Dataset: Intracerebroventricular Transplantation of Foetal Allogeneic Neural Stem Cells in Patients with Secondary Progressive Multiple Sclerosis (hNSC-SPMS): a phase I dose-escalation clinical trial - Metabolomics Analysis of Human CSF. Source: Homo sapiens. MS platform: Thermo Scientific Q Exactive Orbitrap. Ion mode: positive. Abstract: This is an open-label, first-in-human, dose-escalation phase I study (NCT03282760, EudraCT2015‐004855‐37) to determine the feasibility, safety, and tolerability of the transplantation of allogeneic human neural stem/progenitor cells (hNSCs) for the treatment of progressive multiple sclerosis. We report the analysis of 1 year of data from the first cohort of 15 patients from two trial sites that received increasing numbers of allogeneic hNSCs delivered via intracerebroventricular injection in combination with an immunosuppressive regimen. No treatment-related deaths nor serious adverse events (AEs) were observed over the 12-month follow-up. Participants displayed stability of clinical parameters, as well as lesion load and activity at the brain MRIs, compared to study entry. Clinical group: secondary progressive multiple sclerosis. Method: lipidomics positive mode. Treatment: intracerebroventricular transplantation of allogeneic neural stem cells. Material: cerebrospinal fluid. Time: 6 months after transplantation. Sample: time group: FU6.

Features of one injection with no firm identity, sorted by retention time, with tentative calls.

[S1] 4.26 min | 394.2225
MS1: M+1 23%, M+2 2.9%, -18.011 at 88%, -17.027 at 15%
**Main peaks (> 15 %)** 135.0805 [C9H11O+], 209.1172 [C12H17O3+]
Which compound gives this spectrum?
Likely Bisphenol A bis(2,3-dihydroxypropyl) ether, CC(C)(c1ccc(OCC(O)CO)cc1)c1ccc(OCC(O)CO)cc1 (C21H28O6, [M+NH4]+). Class: Benzene and substituted derivatives. (p = 0.85).
Possible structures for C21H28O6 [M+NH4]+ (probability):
Bisphenol A bis(2,3-dihydroxypropyl) ether, CC(C)(c1ccc(OCC(O)CO)cc1)c1ccc(OCC(O)CO)cc1, p=0.85
none of these, p=0.15

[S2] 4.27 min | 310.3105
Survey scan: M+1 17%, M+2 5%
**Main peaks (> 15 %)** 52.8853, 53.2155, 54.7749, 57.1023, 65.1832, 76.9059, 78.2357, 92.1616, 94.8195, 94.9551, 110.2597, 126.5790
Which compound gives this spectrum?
Composition C20H40NO+; not identified further. A better scan would help confirm this. Some main peaks are unassigned, so the spectrum may be mixed.

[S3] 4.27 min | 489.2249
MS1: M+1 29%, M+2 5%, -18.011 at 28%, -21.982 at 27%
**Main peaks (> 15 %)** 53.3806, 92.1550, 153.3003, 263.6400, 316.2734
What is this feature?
Composition C28H34NaO6+; not identified further. This ion alone may not settle the call. Some main peaks are unassigned, so the spectrum may be mixed.

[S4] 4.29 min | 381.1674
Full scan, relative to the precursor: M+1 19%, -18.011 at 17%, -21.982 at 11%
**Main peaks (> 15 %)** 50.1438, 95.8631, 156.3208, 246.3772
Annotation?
Composition C21H26NaO5+; not identified further. This ion alone may not settle the call. Some main peaks are unassigned, so the spectrum may be mixed.

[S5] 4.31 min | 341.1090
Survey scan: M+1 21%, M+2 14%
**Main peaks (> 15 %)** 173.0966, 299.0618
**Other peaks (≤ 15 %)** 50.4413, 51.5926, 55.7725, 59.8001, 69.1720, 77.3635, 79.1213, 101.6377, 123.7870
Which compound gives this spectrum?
Likely siloxane background ion. (p = 0.95)

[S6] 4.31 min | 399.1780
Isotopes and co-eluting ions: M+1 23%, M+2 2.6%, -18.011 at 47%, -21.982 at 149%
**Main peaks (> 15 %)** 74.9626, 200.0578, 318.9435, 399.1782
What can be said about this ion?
Composition C21H28NaO6+; not identified further. This ion alone may not settle the call.

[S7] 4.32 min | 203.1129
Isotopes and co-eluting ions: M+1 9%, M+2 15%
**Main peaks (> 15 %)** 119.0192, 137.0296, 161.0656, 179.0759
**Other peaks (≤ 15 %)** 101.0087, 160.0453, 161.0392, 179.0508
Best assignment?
Reads as magnesium adduct ion (MgC8H19O4+). (p = 0.80)

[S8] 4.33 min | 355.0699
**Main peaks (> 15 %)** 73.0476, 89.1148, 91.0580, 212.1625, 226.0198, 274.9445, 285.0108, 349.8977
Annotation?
Likely siloxane background ion. (p = 0.95)

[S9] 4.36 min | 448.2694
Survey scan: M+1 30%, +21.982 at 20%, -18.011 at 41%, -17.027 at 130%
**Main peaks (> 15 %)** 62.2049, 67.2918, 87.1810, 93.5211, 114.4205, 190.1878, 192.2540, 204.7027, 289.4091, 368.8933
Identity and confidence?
Ion formula probably C25H38NO6+. A better scan would help confirm this. Some main peaks are unassigned, so the spectrum may be mixed.

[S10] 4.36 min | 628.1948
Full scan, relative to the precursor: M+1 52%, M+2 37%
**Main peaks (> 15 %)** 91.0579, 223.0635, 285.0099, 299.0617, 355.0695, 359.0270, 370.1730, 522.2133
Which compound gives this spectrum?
Likely siloxane background ion. (p = 0.95)

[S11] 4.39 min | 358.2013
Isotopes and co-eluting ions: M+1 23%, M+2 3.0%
**Main peaks (> 15 %)** 135.0805 [C9H11O+], 161.0964 [C11H13O+], 191.1066 [C12H15O2+]
**Other peaks (≤ 15 %)** 68.9061, 96.9717, 105.9839, 281.1527, 288.7564, 300.0615, 358.2017 [C21H28NO4+ precursor]
Which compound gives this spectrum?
Likely Bisphenol A diglycidyl ether, CC(C)(c1ccc(OCC2CO2)cc1)c1ccc(OCC2CO2)cc1 (C21H24O4, [M+NH4]+). Class: Benzene and substituted derivatives. (p = 0.88).
Possible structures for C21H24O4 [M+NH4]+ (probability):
Bisphenol A diglycidyl ether, CC(C)(c1ccc(OCC2CO2)cc1)c1ccc(OCC2CO2)cc1, p=0.88
none of these, p=0.12

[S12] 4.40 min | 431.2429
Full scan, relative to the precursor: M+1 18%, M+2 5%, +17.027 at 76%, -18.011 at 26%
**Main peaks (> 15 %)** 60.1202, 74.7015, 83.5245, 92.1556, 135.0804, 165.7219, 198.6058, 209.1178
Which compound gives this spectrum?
Ion formula probably C25H35O6+. Some main peaks are unassigned, so the spectrum may be mixed.

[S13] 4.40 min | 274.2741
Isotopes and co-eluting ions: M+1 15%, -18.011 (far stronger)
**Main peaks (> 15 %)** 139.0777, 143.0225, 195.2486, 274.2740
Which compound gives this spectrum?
Ion formula probably C16H36NO2+. Some main peaks are unassigned, so the spectrum may be mixed.

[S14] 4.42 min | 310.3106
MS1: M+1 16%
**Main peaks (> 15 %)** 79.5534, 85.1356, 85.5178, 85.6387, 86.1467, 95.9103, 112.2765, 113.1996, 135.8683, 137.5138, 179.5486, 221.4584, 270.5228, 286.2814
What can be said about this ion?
Ion formula probably C20H40NO+. Some main peaks are unassigned, so the spectrum may be mixed.

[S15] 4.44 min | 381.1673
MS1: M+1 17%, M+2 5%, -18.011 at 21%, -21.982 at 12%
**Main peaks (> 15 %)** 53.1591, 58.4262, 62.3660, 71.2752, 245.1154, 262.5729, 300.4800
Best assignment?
Composition C21H26NaO5+; not identified further. This ion alone may not settle the call. Some main peaks are unassigned, so the spectrum may be mixed.
